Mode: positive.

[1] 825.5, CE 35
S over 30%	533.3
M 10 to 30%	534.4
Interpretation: Best ion formula, uncertain: C45H70NaO12+. A better scan would help confirm this. Retention 3063 s.
Chance of each structure for C45H70O12 [M+Na]+: arabidopside B, CCC=CCC1C(=O)C=CC1CCCCCCCC(=O)OCC(COC1OC(CO)C(O)C(O)C1O)OC(=O)CCCCCCCC1C=CC(=O)C1CC=CCC: 30%; none of these: 70%

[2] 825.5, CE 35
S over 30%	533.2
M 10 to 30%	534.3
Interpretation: Best ion formula, uncertain: C45H70NaO12+. A better scan would help confirm this. Retention 3064 s.
Chance of each structure for C45H70O12 [M+Na]+: arabidopside B, CCC=CCC1C(=O)C=CC1CCCCCCCC(=O)OCC(COC1OC(CO)C(O)C(O)C1O)OC(=O)CCCCCCCC1C=CC(=O)C1CC=CCC: 30%; none of these: 70%

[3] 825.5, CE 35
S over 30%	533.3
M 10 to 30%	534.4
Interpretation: Best ion formula, uncertain: C45H70NaO12+. A better scan would help confirm this. Retention 3064 s.
Chance of each structure for C45H70O12 [M+Na]+: arabidopside B, CCC=CCC1C(=O)C=CC1CCCCCCCC(=O)OCC(COC1OC(CO)C(O)C(O)C1O)OC(=O)CCCCCCCC1C=CC(=O)C1CC=CCC: 30%; none of these: 70%

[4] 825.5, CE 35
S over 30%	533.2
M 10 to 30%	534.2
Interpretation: Best ion formula, uncertain: C45H70NaO12+. A better scan would help confirm this. Retention 3065 s.

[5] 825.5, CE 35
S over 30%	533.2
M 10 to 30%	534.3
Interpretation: Best ion formula, uncertain: C45H70NaO12+. A better scan would help confirm this. Retention 3066 s.
Chance of each structure for C45H70O12 [M+Na]+: arabidopside B, CCC=CCC1C(=O)C=CC1CCCCCCCC(=O)OCC(COC1OC(CO)C(O)C(O)C1O)OC(=O)CCCCCCCC1C=CC(=O)C1CC=CCC: 30%; none of these: 70%

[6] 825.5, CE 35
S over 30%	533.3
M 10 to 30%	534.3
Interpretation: Best ion formula, uncertain: C45H70NaO12+. A better scan would help confirm this. Retention 3067 s.
Chance of each structure for C45H70O12 [M+Na]+: arabidopside B, CCC=CCC1C(=O)C=CC1CCCCCCCC(=O)OCC(COC1OC(CO)C(O)C(O)C1O)OC(=O)CCCCCCCC1C=CC(=O)C1CC=CCC: 30%; none of these: 70%

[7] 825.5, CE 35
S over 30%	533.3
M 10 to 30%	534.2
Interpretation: Best ion formula, uncertain: C45H70NaO12+. A better scan would help confirm this. Retention 3069 s.
Chance of each structure for C45H70O12 [M+Na]+: arabidopside B, CCC=CCC1C(=O)C=CC1CCCCCCCC(=O)OCC(COC1OC(CO)C(O)C(O)C1O)OC(=O)CCCCCCCC1C=CC(=O)C1CC=CCC: 30%; none of these: 70%

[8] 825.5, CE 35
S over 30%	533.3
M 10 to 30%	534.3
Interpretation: Best ion formula, uncertain: C45H70NaO12+. A better scan would help confirm this. Retention 3070 s.
Chance of each structure for C45H70O12 [M+Na]+: arabidopside B, CCC=CCC1C(=O)C=CC1CCCCCCCC(=O)OCC(COC1OC(CO)C(O)C(O)C1O)OC(=O)CCCCCCCC1C=CC(=O)C1CC=CCC: 30%; none of these: 70%

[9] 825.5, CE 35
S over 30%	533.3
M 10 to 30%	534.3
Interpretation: Best ion formula, uncertain: C45H70NaO12+. A better scan would help confirm this. Retention 3071 s.
Chance of each structure for C45H70O12 [M+Na]+: arabidopside B, CCC=CCC1C(=O)C=CC1CCCCCCCC(=O)OCC(COC1OC(CO)C(O)C(O)C1O)OC(=O)CCCCCCCC1C=CC(=O)C1CC=CCC: 30%; none of these: 70%

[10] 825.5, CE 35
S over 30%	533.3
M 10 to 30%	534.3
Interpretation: Best ion formula, uncertain: C45H70NaO12+. A better scan would help confirm this. Retention 3072 s.
Chance of each structure for C45H70O12 [M+Na]+: arabidopside B, CCC=CCC1C(=O)C=CC1CCCCCCCC(=O)OCC(COC1OC(CO)C(O)C(O)C1O)OC(=O)CCCCCCCC1C=CC(=O)C1CC=CCC: 30%; none of these: 70%

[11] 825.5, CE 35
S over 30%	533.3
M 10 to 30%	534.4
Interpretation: Best ion formula, uncertain: C45H70NaO12+. A better scan would help confirm this. Retention 3073 s.
Chance of each structure for C45H70O12 [M+Na]+: arabidopside B, CCC=CCC1C(=O)C=CC1CCCCCCCC(=O)OCC(COC1OC(CO)C(O)C(O)C1O)OC(=O)CCCCCCCC1C=CC(=O)C1CC=CCC: 30%; none of these: 70%

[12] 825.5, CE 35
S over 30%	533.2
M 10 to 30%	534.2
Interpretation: Best ion formula, uncertain: C45H70NaO12+. A better scan would help confirm this. Retention 3074 s.

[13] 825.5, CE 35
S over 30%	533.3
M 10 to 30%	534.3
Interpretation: Best ion formula, uncertain: C45H70NaO12+. A better scan would help confirm this. Retention 3074 s.
Chance of each structure for C45H70O12 [M+Na]+: arabidopside B, CCC=CCC1C(=O)C=CC1CCCCCCCC(=O)OCC(COC1OC(CO)C(O)C(O)C1O)OC(=O)CCCCCCCC1C=CC(=O)C1CC=CCC: 30%; none of these: 70%

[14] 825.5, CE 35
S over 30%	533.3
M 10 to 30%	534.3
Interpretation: Best ion formula, uncertain: C45H70NaO12+. A better scan would help confirm this. Retention 3075 s.
Chance of each structure for C45H70O12 [M+Na]+: arabidopside B, CCC=CCC1C(=O)C=CC1CCCCCCCC(=O)OCC(COC1OC(CO)C(O)C(O)C1O)OC(=O)CCCCCCCC1C=CC(=O)C1CC=CCC: 30%; none of these: 70%

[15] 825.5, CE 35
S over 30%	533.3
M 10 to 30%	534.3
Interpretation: Best ion formula, uncertain: C45H70NaO12+. A better scan would help confirm this. Retention 3076 s.
Chance of each structure for C45H70O12 [M+Na]+: arabidopside B, CCC=CCC1C(=O)C=CC1CCCCCCCC(=O)OCC(COC1OC(CO)C(O)C(O)C1O)OC(=O)CCCCCCCC1C=CC(=O)C1CC=CCC: 30%; none of these: 70%

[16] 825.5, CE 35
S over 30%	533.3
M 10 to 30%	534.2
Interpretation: Best ion formula, uncertain: C45H70NaO12+. A better scan would help confirm this. Retention 3077 s.
Chance of each structure for C45H70O12 [M+Na]+: arabidopside B, CCC=CCC1C(=O)C=CC1CCCCCCCC(=O)OCC(COC1OC(CO)C(O)C(O)C1O)OC(=O)CCCCCCCC1C=CC(=O)C1CC=CCC: 30%; none of these: 70%

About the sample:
Listed for the study as a whole: Arabidopsis thaliana, blank sample
Instrument: LTQ-FT (Thermo Fisher Scientific)
Sample: ecotype: Col-0; genotype: wild-type; tissue: leaf; organism: Arabidopsis thaliana
Data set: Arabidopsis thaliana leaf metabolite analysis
